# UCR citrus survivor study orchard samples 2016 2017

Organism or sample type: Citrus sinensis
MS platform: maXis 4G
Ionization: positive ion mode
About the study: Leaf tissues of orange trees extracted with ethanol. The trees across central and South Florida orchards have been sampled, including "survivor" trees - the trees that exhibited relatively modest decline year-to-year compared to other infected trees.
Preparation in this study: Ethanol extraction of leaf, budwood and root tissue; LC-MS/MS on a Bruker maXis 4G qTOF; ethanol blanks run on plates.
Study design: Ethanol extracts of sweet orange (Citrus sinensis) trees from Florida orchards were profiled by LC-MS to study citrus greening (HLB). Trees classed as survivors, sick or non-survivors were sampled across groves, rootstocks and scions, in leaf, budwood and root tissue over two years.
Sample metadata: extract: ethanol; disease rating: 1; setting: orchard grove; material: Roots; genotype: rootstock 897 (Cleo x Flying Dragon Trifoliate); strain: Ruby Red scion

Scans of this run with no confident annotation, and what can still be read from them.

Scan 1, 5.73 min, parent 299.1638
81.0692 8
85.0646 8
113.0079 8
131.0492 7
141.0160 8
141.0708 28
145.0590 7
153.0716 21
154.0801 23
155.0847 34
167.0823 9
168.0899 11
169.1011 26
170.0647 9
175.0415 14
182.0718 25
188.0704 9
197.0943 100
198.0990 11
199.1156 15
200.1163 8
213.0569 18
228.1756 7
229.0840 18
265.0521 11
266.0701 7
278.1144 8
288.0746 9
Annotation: Ion formula probably C19H23O3+.

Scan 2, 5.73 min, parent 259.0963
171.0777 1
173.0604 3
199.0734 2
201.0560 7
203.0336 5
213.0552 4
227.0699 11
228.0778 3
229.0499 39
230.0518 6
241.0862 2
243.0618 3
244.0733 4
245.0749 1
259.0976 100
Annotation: Tentatively Xanthoxyletin, COc1c2c(cc3oc(=O)ccc13)OC(C)(C)C=C2 or a related isomer (C15H14O4, [M+H]+). (p = 0.61).
Peak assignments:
173.0604: C11H9O2+
203.0336: C11H7O4+
213.0552: C13H9O3+
227.0699: C14H11O3+
229.0499: C13H9O4+
241.0862: C15H13O3+
259.0976: C15H15O4+ precursor
Possible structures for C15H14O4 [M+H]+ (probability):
Xanthoxyletin, COc1c2c(cc3oc(=O)ccc13)OC(C)(C)C=C2, p=28%
not listed, p=72%

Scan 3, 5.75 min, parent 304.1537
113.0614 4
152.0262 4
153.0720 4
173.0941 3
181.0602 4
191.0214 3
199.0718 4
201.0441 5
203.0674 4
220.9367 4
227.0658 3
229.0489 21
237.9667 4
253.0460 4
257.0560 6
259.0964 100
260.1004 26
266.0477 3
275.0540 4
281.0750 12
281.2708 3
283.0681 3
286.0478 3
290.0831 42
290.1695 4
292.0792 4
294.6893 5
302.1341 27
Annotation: The ion is C17H22NO4+. A better scan would help confirm this. Some main peaks are unassigned, so the spectrum may be mixed.

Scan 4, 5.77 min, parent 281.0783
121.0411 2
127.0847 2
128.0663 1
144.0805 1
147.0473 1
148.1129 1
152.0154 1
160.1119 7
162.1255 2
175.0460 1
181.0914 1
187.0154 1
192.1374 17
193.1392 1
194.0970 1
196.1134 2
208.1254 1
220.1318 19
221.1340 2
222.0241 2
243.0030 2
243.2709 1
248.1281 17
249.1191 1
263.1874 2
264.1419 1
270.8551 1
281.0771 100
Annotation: Ion formula probably C15H14NaO4+. A better scan would help confirm this.

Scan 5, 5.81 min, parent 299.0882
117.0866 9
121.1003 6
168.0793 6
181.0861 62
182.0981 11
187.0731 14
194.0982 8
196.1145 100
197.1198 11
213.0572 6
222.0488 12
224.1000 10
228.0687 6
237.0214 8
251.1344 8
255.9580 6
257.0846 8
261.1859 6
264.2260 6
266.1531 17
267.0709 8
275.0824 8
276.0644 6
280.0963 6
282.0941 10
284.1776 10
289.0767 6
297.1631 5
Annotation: Ion formula probably C15H16NaO5+. A better scan would help confirm this. Some main peaks are unassigned, so the spectrum may be mixed.

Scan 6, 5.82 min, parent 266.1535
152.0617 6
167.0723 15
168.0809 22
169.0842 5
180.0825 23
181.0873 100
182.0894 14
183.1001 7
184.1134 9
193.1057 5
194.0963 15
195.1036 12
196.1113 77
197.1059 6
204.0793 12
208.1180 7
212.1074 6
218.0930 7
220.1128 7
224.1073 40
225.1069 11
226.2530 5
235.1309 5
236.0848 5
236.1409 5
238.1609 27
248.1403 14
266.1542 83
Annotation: Ion formula probably C18H20NO+. A better scan would help confirm this. (p = 0.83).
Peak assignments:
167.0723: C12H9N+•
168.0809: C12H10N+
181.0873: C13H11N+•
194.0963: C14H12N+
195.1036: C14H13N+•
196.1113: C14H14N+
212.1074: C14H14NO+
224.1073: C15H14NO+
266.1542: C18H20NO+ precursor

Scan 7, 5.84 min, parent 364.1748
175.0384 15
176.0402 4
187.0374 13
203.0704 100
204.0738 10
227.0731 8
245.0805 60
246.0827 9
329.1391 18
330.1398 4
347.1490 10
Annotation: Ion C19H26NO6+, likely [M+NH4]+ of C19H22O6; structure open. Class: Coumarins and derivatives. (p = 0.99).
Peak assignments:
175.0384: C10H7O3+
203.0704: C12H11O3+
245.0805: C14H13O4+
347.1490: C19H23O6+
Possible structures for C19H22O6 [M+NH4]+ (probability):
CC(C)CC(=O)OC1C(O)c2c(ccc3ccc(=O)oc23)OC1(C)C, p=8%
CC(C)CC(=O)OC1c2c(ccc3ccc(=O)oc23)OC(C)(C)C1O, p=4%
CCC(C)C(=O)OC1c2c(ccc3ccc(=O)oc23)OC(C)(C)C1O, p=3%
not listed, p=85%

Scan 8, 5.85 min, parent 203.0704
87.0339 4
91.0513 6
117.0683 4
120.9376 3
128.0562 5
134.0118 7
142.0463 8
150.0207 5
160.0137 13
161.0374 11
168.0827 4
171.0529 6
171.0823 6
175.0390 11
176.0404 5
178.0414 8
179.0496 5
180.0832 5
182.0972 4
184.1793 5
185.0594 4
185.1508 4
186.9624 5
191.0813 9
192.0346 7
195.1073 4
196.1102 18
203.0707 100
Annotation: Ion formula probably C12H11O3+. A better scan would help confirm this.

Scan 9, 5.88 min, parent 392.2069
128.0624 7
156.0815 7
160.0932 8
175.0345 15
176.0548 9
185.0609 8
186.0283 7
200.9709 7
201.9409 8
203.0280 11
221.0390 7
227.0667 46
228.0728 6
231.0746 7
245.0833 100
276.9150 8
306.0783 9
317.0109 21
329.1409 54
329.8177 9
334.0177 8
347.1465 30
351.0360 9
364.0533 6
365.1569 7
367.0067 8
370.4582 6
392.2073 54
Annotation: Ion formula probably C21H30NO6+. A better scan would help confirm this. Some main peaks are unassigned, so the spectrum may be mixed.

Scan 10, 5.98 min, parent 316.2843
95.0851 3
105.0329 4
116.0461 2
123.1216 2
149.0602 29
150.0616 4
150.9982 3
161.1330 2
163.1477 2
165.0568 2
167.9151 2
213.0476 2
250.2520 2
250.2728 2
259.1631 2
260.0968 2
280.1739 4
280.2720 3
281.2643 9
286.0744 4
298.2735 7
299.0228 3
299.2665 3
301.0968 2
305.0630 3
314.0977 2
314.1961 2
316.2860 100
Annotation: The ion is C18H38NO3+.

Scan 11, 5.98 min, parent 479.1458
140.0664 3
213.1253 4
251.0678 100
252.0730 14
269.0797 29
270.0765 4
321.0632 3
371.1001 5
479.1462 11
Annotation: Ion formula probably C28H24NaO6+. A better scan would help confirm this. (p = 0.90).
Peak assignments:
251.0678: C14H12NaO3+
269.0797: C16H13O4+
479.1462: C28H24NaO6+ precursor

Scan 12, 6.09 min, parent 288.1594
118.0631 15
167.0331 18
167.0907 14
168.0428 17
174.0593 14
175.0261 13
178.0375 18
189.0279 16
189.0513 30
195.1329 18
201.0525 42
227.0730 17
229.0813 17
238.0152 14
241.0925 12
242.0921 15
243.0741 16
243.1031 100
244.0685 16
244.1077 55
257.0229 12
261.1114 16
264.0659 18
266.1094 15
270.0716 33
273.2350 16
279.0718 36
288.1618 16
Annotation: Ion formula probably C17H22NO3+. Some main peaks are unassigned, so the spectrum may be mixed.

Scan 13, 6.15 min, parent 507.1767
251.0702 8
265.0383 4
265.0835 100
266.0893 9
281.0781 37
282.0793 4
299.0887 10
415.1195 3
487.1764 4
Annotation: Ion formula probably C30H28NaO6+. Another ion of the same compound would help confirm this. (p = 0.76).
Peak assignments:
251.0702: C16H11O3+
265.0835: C15H14NaO3+
281.0781: C15H14NaO4+
299.0887: C15H16NaO5+

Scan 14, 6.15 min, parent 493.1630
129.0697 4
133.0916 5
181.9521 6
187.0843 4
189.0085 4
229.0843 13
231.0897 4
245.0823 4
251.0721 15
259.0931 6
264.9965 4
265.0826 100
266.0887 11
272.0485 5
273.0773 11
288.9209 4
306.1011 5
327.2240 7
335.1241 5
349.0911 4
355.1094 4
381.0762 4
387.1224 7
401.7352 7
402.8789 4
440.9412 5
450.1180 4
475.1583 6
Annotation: Ion formula probably C29H26NaO6+. A better scan would help confirm this. (p = 0.73).
Peak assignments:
129.0697: C10H9+
259.0931: C13H16NaO4+
265.0826: C15H14NaO3+
335.1241: C19H20NaO4+
355.1094: C25H16NaO+
387.1224: C24H19O5+

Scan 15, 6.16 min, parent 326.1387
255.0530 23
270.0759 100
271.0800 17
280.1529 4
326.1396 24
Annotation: Ion formula probably C19H20NO4+. A better scan would help confirm this. (p = 0.81).
Peak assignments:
255.0530: C14H9NO4+•
270.0759: C15H12NO4+
326.1396: C19H20NO4+ precursor
Possible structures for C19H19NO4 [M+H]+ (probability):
Glycocitrine-I, CC(C)=CCc1c(O)cc(O)c2c(=O)c3cccc(O)c3n(C)c12, p=10%
Junosine, CC(C)=CCc1c(O)cc2c(c1O)c(=O)c1cccc(O)c1n2C, p=9%
Buxifoliadine C, COc1cc2[nH]c3c(O)cccc3c(=O)c2c(O)c1CC=C(C)C, p=8%
not listed, p=73%
